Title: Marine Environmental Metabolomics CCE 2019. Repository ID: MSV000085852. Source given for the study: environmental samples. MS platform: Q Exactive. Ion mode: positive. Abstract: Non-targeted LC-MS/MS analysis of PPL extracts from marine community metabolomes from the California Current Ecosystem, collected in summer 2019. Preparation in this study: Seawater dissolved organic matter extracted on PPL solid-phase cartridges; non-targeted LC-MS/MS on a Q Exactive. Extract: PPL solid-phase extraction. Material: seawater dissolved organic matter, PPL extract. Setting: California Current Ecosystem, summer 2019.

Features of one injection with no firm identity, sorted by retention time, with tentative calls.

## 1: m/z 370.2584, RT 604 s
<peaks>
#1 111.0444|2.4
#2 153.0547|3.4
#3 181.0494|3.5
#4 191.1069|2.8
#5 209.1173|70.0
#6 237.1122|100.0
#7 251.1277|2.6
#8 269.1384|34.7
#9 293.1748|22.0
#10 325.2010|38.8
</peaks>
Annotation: Best ion formula, uncertain: C20H36NO5+.

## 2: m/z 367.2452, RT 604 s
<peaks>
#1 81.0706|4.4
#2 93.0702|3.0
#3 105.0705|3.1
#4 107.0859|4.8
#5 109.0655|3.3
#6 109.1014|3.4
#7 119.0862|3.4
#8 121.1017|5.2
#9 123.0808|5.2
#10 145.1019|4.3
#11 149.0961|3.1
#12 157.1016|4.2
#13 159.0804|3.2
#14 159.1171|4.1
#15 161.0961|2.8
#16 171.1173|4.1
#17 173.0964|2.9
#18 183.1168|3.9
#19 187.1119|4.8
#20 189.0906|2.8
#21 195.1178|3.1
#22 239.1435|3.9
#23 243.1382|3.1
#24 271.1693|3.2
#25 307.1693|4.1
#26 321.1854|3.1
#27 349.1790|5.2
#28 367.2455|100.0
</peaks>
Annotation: Best ion formula, uncertain: C19H36NaO5+. Another ion of the same compound would help confirm this. (p = 0.67).
Peaks:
  81.0706: C6H9+
  93.0702: C7H9+
  105.0705: C8H9+
  107.0859: C8H11+
  109.0655: C7H9O+
  109.1014: C8H13+
  119.0862: C9H11+
  121.1017: C9H13+
  123.0808: C8H11O+
  145.1019: C11H13+
  149.0961: C10H13O+
  159.0804: C11H11O+
  159.1171: C12H15+
  161.0961: C11H13O+
  171.1173: C13H15+
  183.1168: C14H15+
  187.1119: C13H15O+
  367.2455: C19H36NaO5+ precursor

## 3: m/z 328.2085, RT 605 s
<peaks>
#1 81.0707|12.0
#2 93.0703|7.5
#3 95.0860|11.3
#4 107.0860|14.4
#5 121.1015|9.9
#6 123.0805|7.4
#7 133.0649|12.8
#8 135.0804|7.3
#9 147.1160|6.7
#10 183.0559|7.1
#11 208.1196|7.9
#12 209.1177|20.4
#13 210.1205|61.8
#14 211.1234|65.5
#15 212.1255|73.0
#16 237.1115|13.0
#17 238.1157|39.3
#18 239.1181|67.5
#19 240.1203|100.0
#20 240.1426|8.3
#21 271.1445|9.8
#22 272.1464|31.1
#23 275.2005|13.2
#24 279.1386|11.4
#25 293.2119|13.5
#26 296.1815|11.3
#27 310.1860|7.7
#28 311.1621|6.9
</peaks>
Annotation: Precursor loses C4H8 to 272.1464. Fragments with one fitting formula: 123.0805 C8H11O+, 121.1015 C9H13+, 107.0860 C8H11+, 95.0860 C7H11+, 93.0703 C7H9+. No confident formula. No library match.

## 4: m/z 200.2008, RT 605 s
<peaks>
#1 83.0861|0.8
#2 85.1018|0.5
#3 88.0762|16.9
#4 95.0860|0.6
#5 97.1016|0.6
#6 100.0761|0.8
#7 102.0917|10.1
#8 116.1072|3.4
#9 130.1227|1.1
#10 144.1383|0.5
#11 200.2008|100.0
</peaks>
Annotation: Likely Dodecanamide, CCCCCCCCCCCC(N)=O or a close isomer (C12H25NO, [M+H]+). Likely class: Fatty Acyls. (p = 0.82).
Possible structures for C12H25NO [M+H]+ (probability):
  82% Dodecanamide, CCCCCCCCCCCC(N)=O
  18% not listed
Peaks:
  83.0861: C6H11+
  88.0762: C4H10NO+
  100.0761: C5H10NO+
  102.0917: C5H12NO+ (loss of C7H14)
  116.1072: C6H14NO+ (loss of C6H12)
  130.1227: C7H16NO+ (loss of C5H10)
  200.2008: C12H26NO+ precursor

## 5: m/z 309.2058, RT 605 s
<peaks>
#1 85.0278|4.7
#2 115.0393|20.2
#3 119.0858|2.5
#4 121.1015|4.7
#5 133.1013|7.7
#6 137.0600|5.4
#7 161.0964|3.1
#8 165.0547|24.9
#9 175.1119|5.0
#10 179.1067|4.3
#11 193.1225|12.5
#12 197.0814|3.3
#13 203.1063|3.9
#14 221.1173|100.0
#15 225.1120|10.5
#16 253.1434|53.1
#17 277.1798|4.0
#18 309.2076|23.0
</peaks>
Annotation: Likely formula C18H28O4 ([M+H]+, ion C18H29O4+). (p = 0.88).
Peaks:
  85.0278: C4H5O2+
  115.0393: C5H7O3+
  121.1015: C9H13+
  133.1013: C10H13+
  137.0600: C8H9O2+
  165.0547: C9H9O3+
  175.1119: C12H15O+
  179.1067: C11H15O2+
  193.1225: C12H17O2+
  221.1173: C13H17O3+ (loss of C5H12O)
  225.1120: C12H17O4+ (loss of C6H12)
  253.1434: C14H21O4+ (loss of C4H8)
  309.2076: C18H29O4+ precursor

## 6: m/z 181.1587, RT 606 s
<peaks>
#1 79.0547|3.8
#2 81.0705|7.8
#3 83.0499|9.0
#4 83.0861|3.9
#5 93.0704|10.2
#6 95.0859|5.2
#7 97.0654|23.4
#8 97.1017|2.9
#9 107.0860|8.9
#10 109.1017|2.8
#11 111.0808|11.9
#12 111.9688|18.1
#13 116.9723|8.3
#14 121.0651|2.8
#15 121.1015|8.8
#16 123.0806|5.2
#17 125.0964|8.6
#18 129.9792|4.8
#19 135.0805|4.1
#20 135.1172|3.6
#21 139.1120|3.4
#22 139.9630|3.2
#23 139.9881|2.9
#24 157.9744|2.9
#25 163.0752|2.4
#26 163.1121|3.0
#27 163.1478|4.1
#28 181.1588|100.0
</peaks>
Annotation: Likely formula C12H20O ([M+H]+, ion C12H21O+). (p = 0.83).
Peaks:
  79.0547: C6H7+
  81.0705: C6H9+
  83.0499: C5H7O+ (loss of C7H14)
  83.0861: C6H11+ (loss of C6H10O)
  93.0704: C7H9+ (loss of C5H12O)
  95.0859: C7H11+ (loss of C5H10O)
  97.0654: C6H9O+ (loss of C6H12)
  97.1017: C7H13+ (loss of C5H8O)
  107.0860: C8H11+ (loss of C4H10O)
  109.1017: C8H13+ (loss of C4H8O)
  111.0808: C7H11O+ (loss of C5H10)
  121.1015: C9H13+ (loss of C3H8O)
  123.0806: C8H11O+ (loss of C4H10)
  125.0964: C8H13O+ (loss of C4H8)
  135.1172: C10H15+ (loss of C2H6O)
  139.1120: C9H15O+ (loss of C3H6)
  163.1478: C12H19+ (loss of H2O)
  181.1588: C12H21O+ precursor

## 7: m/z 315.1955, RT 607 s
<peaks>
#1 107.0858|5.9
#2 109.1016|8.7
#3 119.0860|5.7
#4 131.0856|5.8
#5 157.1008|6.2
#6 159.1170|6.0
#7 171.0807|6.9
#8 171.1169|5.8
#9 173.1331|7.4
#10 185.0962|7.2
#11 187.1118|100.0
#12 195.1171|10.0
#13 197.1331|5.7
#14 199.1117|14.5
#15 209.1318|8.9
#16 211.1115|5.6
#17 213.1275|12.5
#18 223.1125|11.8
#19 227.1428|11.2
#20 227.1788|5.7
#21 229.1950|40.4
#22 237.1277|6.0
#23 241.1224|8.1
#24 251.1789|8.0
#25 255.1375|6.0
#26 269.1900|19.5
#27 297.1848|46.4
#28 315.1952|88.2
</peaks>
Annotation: [M+H]+ of C20H26O3; a weak lead is CC(C)c1ccc2c(c1)C(=O)CC1C(C)(C(=O)O)CCCC21C or something close to it. Likely class: Prenol lipids. (p = 0.56).
Possible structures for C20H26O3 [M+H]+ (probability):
  15% CC(C)c1ccc2c(c1)C(=O)CC1C(C)(C(=O)O)CCCC21C
  85% not listed
Peaks:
  107.0858: C8H11+
  109.1016: C8H13+
  119.0860: C9H11+
  131.0856: C10H11+
  159.1170: C12H15+
  171.0807: C12H11O+
  171.1169: C13H15+
  173.1331: C13H17+
  185.0962: C13H13O+
  187.1118: C13H15O+
  195.1171: C15H15+
  197.1331: C15H17+
  199.1117: C14H15O+
  211.1115: C15H15O+
  213.1275: C15H17O+
  229.1950: C17H25+ (loss of C3H2O3)
  237.1277: C17H17O+ (loss of C3H10O2)
  241.1224: C16H17O2+ (loss of C4H10O)
  269.1900: C19H25O+ (loss of CH2O2)
  315.1952: C20H27O3+ precursor

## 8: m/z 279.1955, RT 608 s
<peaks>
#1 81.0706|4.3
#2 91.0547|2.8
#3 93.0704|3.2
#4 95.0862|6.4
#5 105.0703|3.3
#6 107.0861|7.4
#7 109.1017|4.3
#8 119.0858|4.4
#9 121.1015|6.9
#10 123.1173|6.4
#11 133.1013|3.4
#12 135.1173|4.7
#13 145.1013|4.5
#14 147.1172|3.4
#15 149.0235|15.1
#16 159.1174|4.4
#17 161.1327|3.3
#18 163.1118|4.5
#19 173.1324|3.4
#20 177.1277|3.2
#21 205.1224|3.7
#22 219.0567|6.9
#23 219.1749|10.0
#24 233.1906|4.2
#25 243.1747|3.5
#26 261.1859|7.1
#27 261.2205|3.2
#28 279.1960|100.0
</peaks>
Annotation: Composition C17H27O3+; not identified further. (p = 0.99).
Peaks:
  81.0706: C6H9+
  91.0547: C7H7+
  93.0704: C7H9+
  95.0862: C7H11+
  105.0703: C8H9+
  107.0861: C8H11+
  109.1017: C8H13+
  119.0858: C9H11+
  121.1015: C9H13+
  123.1173: C9H15+
  133.1013: C10H13+
  135.1173: C10H15+
  145.1013: C11H13+
  147.1172: C11H15+
  159.1174: C12H15+
  161.1327: C12H17+
  163.1118: C11H15O+
  173.1324: C13H17+
  177.1277: C12H17O+
  205.1224: C13H17O2+ (loss of C4H10O)
  219.1749: C15H23O+ (loss of C2H4O2)
  233.1906: C16H25O+ (loss of CH2O2)
  243.1747: C17H23O+ (loss of 2 H2O)
  261.1859: C17H25O2+ (loss of H2O)
  279.1960: C17H27O3+ precursor

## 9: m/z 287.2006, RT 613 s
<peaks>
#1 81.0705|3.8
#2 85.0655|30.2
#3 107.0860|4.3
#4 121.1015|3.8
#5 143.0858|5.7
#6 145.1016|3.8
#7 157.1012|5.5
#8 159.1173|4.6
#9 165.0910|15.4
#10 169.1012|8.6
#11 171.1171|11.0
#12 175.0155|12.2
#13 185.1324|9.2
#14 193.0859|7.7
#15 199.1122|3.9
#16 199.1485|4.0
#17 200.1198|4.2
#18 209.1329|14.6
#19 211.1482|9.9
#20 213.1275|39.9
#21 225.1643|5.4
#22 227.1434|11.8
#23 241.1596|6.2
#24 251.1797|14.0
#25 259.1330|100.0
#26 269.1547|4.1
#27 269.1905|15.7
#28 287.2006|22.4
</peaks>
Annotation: Composition C19H27O2+; not identified further. (p = 0.99).
Peaks:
  85.0655: C5H9O+
  107.0860: C8H11+
  143.0858: C11H11+
  159.1173: C12H15+
  165.0910: C10H13O2+
  169.1012: C13H13+
  171.1171: C13H15+
  185.1324: C14H17+
  199.1485: C15H19+ (loss of C4H8O2)
  209.1329: C16H17+ (loss of C3H10O2)
  211.1482: C16H19+ (loss of C3H8O2)
  213.1275: C15H17O+ (loss of C4H10O)
  225.1643: C17H21+ (loss of C2H6O2)
  227.1434: C16H19O+ (loss of C3H8O)
  241.1596: C17H21O+ (loss of C2H6O)
  251.1797: C19H23+ (loss of 2 H2O)
  269.1905: C19H25O+ (loss of H2O)
  287.2006: C19H27O2+ precursor

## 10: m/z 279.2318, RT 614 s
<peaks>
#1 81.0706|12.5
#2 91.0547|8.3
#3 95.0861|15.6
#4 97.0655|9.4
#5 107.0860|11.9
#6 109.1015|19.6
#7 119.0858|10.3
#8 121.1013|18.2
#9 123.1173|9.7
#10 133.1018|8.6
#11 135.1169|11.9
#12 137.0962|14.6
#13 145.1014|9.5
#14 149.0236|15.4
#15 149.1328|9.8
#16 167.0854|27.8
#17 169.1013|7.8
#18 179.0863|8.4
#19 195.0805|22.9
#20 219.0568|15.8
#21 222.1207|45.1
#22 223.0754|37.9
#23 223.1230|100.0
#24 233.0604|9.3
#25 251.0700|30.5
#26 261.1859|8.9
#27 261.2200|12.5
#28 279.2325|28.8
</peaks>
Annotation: Composition C18H31O2+; not identified further. A better scan would help confirm this. Some main peaks are unassigned, so the spectrum may be mixed.

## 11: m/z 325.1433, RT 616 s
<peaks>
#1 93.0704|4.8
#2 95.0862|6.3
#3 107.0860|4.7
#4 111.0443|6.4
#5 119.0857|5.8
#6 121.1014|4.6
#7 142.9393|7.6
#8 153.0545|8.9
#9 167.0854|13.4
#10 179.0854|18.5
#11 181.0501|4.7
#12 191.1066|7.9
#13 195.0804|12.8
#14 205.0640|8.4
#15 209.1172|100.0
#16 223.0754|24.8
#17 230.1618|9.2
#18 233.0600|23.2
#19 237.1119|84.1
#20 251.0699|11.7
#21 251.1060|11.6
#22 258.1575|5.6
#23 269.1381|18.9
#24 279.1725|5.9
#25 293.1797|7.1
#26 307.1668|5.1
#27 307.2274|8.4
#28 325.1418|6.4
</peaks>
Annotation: Likely formula C20H20O4 ([M+H]+, ion C20H21O4+). (p = 0.73).
Peaks:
  93.0704: C7H9+
  95.0862: C7H11+
  107.0860: C8H11+
  111.0443: C6H7O2+
  119.0857: C9H11+
  121.1014: C9H13+
  153.0545: C8H9O3+
  167.0854: C13H11+
  179.0854: C14H11+
  181.0501: C9H9O4+
  191.1066: C12H15O2+
  195.0804: C14H11O+
  209.1172: C12H17O3+
  223.0754: C15H11O2+
  325.1418: C20H21O4+ precursor

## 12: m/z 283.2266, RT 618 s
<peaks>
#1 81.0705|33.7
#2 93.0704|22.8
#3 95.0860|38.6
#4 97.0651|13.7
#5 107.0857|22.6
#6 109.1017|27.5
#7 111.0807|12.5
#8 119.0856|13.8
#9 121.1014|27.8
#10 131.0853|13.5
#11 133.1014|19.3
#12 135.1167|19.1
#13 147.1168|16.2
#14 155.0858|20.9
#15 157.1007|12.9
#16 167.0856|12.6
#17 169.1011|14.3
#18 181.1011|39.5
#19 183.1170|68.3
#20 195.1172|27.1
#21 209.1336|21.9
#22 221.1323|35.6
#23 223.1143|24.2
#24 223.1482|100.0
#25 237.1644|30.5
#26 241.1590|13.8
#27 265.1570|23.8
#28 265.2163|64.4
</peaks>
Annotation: Composition C17H31O3+; not identified further.

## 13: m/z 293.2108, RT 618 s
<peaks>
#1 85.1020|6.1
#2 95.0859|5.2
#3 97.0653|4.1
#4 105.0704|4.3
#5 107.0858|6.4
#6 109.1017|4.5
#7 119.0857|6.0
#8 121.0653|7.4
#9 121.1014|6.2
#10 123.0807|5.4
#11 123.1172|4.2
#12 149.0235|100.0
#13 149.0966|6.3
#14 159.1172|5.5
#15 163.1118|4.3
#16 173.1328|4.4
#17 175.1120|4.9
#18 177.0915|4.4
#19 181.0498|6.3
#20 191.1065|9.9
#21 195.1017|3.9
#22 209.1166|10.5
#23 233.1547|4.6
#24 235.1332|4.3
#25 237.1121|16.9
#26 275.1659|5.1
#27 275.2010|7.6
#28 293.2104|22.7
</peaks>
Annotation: Composition C18H29O3+; not identified further.

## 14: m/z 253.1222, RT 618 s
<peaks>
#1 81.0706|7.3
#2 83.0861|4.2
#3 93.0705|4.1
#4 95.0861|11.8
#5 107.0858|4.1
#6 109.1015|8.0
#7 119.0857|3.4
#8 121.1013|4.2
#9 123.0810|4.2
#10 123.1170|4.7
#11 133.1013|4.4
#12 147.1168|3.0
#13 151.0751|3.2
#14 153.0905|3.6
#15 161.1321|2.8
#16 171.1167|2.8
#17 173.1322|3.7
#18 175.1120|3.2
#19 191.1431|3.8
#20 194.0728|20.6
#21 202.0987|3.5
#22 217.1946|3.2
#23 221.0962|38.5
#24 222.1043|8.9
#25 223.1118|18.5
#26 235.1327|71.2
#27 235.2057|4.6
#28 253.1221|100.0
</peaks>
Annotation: Best ion formula, uncertain: C17H17O2+. A better scan would help confirm this. (p = 0.89).
Peaks:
  81.0706: C6H9+
  83.0861: C6H11+
  93.0705: C7H9+
  95.0861: C7H11+
  107.0858: C8H11+
  119.0857: C9H11+
  121.1013: C9H13+
  123.0810: C8H11O+
  133.1013: C10H13+
  151.0751: C9H11O2+
  194.0728: C14H10O+•
  221.0962: C16H13O+ (loss of CH4O)
  222.1043: C16H14O+•
  223.1118: C16H15O+ (loss of CH2O)
  253.1221: C17H17O2+ precursor

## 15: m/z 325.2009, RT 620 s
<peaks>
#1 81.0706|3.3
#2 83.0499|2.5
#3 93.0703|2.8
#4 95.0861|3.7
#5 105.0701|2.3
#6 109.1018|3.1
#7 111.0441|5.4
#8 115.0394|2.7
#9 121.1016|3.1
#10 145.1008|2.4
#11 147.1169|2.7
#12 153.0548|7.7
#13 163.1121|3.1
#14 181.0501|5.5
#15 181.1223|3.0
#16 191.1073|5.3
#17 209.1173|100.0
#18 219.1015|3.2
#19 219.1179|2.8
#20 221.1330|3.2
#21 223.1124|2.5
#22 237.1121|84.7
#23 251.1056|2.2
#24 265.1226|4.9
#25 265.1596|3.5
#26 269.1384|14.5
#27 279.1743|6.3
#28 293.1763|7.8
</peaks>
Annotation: Likely formula C18H28O5 ([M+H]+, ion C18H29O5+). (p = 0.81).
Peaks:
  111.0441: C6H7O2+
  153.0548: C8H9O3+
  181.0501: C9H9O4+
  191.1073: C12H15O2+
  209.1173: C12H17O3+
  237.1121: C13H17O4+ (loss of C5H12O)
  269.1384: C14H21O5+ (loss of C4H8)
  293.1763: C17H25O4+ (loss of CH4O)

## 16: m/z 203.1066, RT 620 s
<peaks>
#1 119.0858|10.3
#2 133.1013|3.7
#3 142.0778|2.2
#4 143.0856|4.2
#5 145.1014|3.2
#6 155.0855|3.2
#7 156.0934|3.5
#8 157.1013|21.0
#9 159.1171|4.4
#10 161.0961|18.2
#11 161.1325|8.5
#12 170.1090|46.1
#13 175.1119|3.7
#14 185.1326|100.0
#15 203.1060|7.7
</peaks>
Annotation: Composition C13H15O2+; not identified further.

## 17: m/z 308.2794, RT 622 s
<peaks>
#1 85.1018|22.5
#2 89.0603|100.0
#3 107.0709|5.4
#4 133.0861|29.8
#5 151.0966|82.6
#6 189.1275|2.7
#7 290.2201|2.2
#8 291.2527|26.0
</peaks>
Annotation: [M+NH4]+ of C16H34O4; a weak lead is 2-[2-(2-decoxyethoxy)ethoxy]ethanol, CCCCCCCCCCOCCOCCOCCO or something close to it. Likely class: Organooxygen compounds. (p = 0.56).
Possible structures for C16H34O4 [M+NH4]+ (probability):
  56% 2-[2-(2-decoxyethoxy)ethoxy]ethanol, CCCCCCCCCCOCCOCCOCCO
  11% 2-[2-[2-(8-methylnonoxy)ethoxy]ethoxy]ethanol, CC(C)CCCCCCCOCCOCCOCCO
  33% not listed
Peaks:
  85.1018: C6H13+
  107.0709: C4H11O3+
  151.0966: C6H15O4+

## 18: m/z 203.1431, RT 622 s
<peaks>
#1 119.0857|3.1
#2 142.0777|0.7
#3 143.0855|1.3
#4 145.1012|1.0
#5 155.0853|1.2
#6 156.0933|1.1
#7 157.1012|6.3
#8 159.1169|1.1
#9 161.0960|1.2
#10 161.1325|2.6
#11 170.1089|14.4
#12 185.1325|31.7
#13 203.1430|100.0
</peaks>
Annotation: Likely formula C14H18O ([M+H]+, ion C14H19O+). (p = 0.72).
Peaks:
  119.0857: C9H11+ (loss of C5H8O)
  143.0855: C11H11+ (loss of C3H8O)
  161.1325: C12H17+ (loss of C2H2O)
  170.1089: C13H14+•
  185.1325: C14H17+ (loss of H2O)
  203.1430: C14H19O+ precursor

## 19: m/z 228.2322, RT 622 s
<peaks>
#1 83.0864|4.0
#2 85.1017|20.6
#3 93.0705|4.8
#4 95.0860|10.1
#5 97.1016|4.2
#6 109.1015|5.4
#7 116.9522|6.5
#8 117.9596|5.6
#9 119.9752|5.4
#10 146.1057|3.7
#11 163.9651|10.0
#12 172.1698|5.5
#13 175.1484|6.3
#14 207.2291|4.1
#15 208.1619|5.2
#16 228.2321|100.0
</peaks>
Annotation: Likely formula C14H29NO ([M+H]+, ion C14H30NO+). (p = 0.89).
Possible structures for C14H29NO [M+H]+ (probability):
  14% Tetradecanamide, CCCCCCCCCCCCCC(N)=O
  3% N-dodecylacetamide, CCCCCCCCCCCCNC(C)=O
  83% not listed
Peaks:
  83.0864: C6H11+
  85.1017: C6H13+
  93.0705: C7H9+
  95.0860: C7H11+
  97.1016: C7H13+
  109.1015: C8H13+
  172.1698: C10H22NO+ (loss of C4H8)
  228.2321: C14H30NO+ precursor
